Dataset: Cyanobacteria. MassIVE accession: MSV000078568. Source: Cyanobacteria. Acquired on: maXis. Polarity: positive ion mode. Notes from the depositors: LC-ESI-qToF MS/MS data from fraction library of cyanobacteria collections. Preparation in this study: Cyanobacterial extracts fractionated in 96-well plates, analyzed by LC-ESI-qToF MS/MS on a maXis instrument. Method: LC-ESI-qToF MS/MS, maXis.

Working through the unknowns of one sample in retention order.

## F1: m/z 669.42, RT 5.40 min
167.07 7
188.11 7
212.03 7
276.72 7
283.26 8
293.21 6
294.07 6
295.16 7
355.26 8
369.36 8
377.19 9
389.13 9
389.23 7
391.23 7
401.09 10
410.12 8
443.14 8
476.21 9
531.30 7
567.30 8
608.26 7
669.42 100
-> Best ion formula, uncertain: C34H62NaO11+. This ion alone may not settle the call.

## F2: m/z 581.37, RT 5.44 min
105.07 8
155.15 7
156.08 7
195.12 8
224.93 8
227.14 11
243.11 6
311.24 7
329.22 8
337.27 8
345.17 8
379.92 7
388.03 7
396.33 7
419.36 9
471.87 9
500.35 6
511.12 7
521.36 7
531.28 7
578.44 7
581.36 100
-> The ion is C30H54NaO9+. This ion alone may not settle the call.

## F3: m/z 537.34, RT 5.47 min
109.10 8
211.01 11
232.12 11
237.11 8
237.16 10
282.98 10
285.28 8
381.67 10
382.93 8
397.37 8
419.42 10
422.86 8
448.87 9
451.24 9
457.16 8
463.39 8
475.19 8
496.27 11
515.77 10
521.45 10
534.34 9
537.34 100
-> Best ion formula, uncertain: C28H50NaO8+. A better scan would help confirm this.

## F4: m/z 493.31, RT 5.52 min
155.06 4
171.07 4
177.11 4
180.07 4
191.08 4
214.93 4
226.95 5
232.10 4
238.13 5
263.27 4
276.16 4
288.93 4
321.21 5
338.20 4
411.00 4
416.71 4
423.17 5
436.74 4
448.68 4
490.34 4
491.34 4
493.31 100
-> The ion is C26H46NaO7+. This ion alone may not settle the call.

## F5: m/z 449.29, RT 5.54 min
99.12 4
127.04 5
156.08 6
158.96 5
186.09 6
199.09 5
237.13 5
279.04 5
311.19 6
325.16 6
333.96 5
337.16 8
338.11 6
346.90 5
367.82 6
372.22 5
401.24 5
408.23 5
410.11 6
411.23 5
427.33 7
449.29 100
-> The ion is C24H42NaO6+. This ion alone may not settle the call.

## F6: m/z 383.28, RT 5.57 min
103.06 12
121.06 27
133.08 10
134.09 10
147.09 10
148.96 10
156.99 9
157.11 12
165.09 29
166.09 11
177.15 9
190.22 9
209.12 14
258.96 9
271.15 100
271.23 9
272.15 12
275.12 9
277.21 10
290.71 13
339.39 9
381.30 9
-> [M+H]+ of C22H38O5; best candidate, uncertain: Unoprostone, CCCCCCCC(=O)CCC1C(O)CC(O)C1CC=CCCCC(=O)O. (p = 0.57).
Possible structures for C22H38O5 [M+H]+ (probability): 57% Unoprostone, CCCCCCCC(=O)CCC1C(O)CC(O)C1CC=CCCCC(=O)O | 43% other

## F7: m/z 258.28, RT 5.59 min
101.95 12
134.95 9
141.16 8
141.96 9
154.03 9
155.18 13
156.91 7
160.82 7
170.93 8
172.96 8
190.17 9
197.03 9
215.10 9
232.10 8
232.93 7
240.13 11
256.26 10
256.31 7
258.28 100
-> Best ion formula, uncertain: C16H36NO+. A better scan would help confirm this.

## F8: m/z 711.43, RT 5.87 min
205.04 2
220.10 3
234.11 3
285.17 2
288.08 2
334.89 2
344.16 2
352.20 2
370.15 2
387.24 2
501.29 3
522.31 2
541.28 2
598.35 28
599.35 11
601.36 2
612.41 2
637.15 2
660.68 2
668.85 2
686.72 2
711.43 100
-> Best ion formula, uncertain: C37H60N4NaO8+. (p = 0.58).
Possible structures for C37H60N4O8 [M+Na]+ (probability): 20% Veraguamide C, C#CCCCC1OC(=O)C(C(C)C)N(C)C(=O)C2CCCN2C(=O)C(C(C)CC)OC(=O)C(C(C)C)N(C)C(=O)C(C(C)C)NC(=O)C1C | 80% other

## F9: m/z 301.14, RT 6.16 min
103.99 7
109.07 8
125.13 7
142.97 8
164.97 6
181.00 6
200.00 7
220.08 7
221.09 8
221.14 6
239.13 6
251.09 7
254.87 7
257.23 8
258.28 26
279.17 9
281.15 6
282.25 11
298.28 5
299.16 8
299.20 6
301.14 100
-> Best ion formula, uncertain: C16H22NaO4+. This ion alone may not settle the call.

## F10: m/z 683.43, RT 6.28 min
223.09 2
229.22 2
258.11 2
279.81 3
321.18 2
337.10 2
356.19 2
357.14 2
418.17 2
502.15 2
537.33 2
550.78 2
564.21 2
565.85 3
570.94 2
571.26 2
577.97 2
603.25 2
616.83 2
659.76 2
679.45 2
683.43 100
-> Best ion formula, uncertain: C35H64NaO11+. This ion alone may not settle the call.

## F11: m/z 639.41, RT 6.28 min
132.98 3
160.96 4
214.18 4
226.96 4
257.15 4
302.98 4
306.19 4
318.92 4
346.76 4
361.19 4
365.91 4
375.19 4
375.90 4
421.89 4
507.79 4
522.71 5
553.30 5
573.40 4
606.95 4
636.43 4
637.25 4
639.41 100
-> Best ion formula, uncertain: C33H60NaO10+. This ion alone may not settle the call.

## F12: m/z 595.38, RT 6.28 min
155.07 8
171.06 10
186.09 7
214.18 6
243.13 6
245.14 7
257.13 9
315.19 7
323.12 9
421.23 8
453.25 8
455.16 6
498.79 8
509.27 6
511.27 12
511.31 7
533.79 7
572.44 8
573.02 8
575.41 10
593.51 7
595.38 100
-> Best ion formula, uncertain: C31H56NaO9+. This ion alone may not settle the call.

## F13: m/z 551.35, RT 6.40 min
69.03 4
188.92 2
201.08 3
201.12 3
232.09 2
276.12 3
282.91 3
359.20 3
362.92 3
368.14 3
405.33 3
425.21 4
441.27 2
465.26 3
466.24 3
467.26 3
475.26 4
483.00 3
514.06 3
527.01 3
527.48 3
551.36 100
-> Best ion formula, uncertain: C29H52NaO8+. This ion alone may not settle the call.

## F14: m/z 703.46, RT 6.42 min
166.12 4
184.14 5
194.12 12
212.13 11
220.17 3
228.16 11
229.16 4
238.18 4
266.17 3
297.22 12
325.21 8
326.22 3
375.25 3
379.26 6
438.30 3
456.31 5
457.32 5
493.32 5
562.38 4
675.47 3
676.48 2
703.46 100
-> Likely veraguamide D, C#CCCCC1OC(=O)C(C(C)CC)N(C)C(=O)C2CCCN2C(=O)C(C(C)CC)OC(=O)C(C(C)C)N(C)C(=O)C(C(C)C)N=C(O)C1C or a close isomer (C38H62N4O8, [M+H]+). Likely class: Peptidomimetics. (p = 0.81)

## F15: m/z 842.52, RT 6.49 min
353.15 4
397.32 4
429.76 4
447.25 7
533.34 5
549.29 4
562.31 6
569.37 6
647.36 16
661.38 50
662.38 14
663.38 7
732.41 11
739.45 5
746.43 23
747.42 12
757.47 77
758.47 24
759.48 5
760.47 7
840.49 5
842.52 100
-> Tentatively CCC=C(C)C1OC(=O)C(C)N(C)C(=O)C(C(C)C)NC(=O)CN(C)C(=O)C(CC(C)C)N(C)C(=O)C(C(C)C)NC(=O)C(C(C)C)OC(=O)C(C)=CCC(O)C1C or a related isomer (C43H73N5O10, [M+Na]+). Likely class: Peptidomimetics. A better scan would help confirm this. (p = 0.51).
Possible structures for C43H73N5O10 [M+Na]+ (probability): 35% CCC=C(C)C1OC(=O)C(C)N(C)C(=O)C(C(C)C)NC(=O)CN(C)C(=O)C(CC(C)C)N(C)C(=O)C(C(C)C)NC(=O)C(C(C)C)OC(=O)C(C)=CCC(O)C1C | 19% Aurilide C, CCC=C(C)C1OC(=O)C(C)N(C)C(=O)C(C(C)C)N=C(O)CN(C)C(=O)C(C(C)CC)N(C)C(=O)C(C(C)C)N=C(O)C(C(C)C)OC(=O)C(C)=CCC(O)C1C | 46% other

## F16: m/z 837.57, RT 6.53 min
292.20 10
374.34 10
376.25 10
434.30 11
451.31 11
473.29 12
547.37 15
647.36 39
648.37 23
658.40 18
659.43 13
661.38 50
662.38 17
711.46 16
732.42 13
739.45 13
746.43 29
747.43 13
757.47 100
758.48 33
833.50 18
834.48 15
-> Best ion formula, uncertain: C43H77N6O10+. Likely class: Peptidomimetics. This ion alone may not settle the call. (p = 0.87)

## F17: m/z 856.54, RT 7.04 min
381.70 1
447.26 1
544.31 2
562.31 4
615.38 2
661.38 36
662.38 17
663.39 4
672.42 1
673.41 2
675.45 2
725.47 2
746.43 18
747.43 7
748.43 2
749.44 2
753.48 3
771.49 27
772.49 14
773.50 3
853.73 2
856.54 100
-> Likely formula C44H75N5O10 ([M+Na]+, ion C44H75N5NaO10+). Likely class: Peptidomimetics. (p = 0.79).
Possible structures for C44H75N5O10 [M+Na]+ (probability): 10% Aurilide B, CCC=C(C)C1OC(=O)C(C)N(C)C(=O)C(C(C)C)NC(=O)CN(C)C(=O)C(C(C)CC)N(C)C(=O)C(C(C)C)NC(=O)C(C(C)CC)OC(=O)C(C)=CCC(O)C1C | 4% Aurilide A, CCC=C(C)C1OC(=O)C(C)N(C)C(=O)C(C(C)C)NC(=O)CN(C)C(=O)C(CC(C)C)N(C)C(=O)C(C(C)C)NC(=O)C(C(C)CC)OC(=O)C(C)=CCC(O)C1C | 86% other

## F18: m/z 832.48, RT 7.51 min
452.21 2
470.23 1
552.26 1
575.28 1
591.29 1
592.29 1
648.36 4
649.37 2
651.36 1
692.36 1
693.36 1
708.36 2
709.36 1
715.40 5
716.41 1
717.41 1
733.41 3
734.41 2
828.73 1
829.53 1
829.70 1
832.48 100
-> Best ion formula, uncertain: C44H67N5NaO9+. A better scan would help confirm this. (p = 0.69).
Possible structures for C44H67N5O9 [M+Na]+ (probability): 24% Pitipeptolide B, C=CCCCC1OC(=O)CNC(=O)C(C(C)CC)NC(=O)C2CCCN2C(=O)C(C(C)CC)OC(=O)C(Cc2ccccc2)N(C)C(=O)C(C(C)C)NC(=O)C1(C)C | 76% other

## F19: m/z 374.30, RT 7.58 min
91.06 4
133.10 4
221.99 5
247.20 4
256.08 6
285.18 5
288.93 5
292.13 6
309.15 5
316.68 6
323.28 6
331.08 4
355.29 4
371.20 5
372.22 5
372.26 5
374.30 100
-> Best ion formula, uncertain: C22H41NNaO2+. This ion alone may not settle the call.

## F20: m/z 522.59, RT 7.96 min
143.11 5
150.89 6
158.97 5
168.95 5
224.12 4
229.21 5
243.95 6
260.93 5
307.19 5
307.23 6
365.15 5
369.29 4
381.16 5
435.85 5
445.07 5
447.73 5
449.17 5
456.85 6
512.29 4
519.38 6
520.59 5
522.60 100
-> Best ion formula, uncertain: C36H76N+. A better scan would help confirm this.

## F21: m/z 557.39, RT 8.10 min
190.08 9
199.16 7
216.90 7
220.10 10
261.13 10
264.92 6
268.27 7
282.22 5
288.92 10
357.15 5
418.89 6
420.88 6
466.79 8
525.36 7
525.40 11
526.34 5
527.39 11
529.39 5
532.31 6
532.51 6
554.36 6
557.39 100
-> Best ion formula, uncertain: C31H54N2NaO5+. A better scan would help confirm this.

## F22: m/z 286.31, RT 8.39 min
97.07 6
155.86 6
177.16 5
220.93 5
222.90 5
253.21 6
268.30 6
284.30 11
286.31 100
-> Best ion formula, uncertain: C18H40NO+. A better scan would help confirm this.
